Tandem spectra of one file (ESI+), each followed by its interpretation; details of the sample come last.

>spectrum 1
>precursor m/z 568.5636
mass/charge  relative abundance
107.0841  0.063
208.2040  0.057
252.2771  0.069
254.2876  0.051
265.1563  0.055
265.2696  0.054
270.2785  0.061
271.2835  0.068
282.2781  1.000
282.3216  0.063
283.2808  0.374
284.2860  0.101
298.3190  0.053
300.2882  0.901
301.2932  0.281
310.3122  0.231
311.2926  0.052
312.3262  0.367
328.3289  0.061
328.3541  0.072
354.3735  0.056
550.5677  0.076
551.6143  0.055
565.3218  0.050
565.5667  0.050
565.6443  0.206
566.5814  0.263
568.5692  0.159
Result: The ion is C36H74NO3+. A better scan would help confirm this. Eluted at 10.4 min.

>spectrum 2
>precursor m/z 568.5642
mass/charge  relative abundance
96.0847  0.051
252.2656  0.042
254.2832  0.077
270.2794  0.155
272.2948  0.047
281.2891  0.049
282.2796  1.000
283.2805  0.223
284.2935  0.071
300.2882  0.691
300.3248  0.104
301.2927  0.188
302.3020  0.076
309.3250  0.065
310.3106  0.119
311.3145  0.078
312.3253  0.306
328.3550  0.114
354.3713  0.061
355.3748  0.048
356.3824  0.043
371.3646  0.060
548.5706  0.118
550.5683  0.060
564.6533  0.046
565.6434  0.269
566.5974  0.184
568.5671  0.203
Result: The ion is C36H74NO3+. A better scan would help confirm this. Eluted at 11.0 min.

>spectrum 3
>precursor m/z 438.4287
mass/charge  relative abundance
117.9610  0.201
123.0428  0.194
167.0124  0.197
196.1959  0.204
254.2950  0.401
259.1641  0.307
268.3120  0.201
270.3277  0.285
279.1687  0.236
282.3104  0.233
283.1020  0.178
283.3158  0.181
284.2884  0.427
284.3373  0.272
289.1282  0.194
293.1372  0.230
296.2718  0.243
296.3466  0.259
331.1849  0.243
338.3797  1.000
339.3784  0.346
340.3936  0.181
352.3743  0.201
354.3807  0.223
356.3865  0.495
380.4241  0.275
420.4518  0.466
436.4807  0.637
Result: Ion formula probably C28H56NO2+. Eluted at 11.1 min.

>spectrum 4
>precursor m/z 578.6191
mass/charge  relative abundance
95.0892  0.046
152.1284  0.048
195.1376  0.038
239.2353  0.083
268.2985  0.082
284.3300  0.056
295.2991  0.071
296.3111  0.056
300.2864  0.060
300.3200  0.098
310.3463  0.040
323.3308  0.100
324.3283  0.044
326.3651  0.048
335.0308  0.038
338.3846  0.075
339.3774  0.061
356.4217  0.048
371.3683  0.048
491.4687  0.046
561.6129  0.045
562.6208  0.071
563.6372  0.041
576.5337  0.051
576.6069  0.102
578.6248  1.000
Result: Ion formula probably C39H80NO+. A better scan would help confirm this. Eluted at 11.7 min.

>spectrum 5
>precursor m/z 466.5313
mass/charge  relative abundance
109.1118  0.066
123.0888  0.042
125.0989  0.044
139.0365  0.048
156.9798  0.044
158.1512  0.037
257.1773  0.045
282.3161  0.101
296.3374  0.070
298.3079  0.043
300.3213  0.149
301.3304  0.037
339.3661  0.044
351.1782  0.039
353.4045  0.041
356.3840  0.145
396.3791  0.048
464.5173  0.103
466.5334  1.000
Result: Ion formula probably C32H68N+. A better scan would help confirm this. Eluted at 12.0 min.

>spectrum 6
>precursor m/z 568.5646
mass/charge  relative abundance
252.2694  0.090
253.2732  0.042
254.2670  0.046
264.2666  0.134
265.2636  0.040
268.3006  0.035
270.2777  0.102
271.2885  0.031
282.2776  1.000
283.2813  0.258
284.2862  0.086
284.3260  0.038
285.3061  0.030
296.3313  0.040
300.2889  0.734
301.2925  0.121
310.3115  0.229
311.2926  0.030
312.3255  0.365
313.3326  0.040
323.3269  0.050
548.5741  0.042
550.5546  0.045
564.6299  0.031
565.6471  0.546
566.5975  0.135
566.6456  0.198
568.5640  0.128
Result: Ion C36H74NO3+, likely [M+H]+ of C36H73NO3; structure open. Eluted at 12.1 min.

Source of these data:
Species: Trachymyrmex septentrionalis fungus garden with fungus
Acquired on: maXis
Study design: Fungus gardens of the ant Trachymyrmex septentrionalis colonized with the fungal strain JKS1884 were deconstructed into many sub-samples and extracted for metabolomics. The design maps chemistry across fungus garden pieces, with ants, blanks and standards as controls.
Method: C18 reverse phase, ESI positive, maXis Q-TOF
Strain: JKS1884
Extract: dichloromethane-methanol 2:1
Material: fungus garden
Project: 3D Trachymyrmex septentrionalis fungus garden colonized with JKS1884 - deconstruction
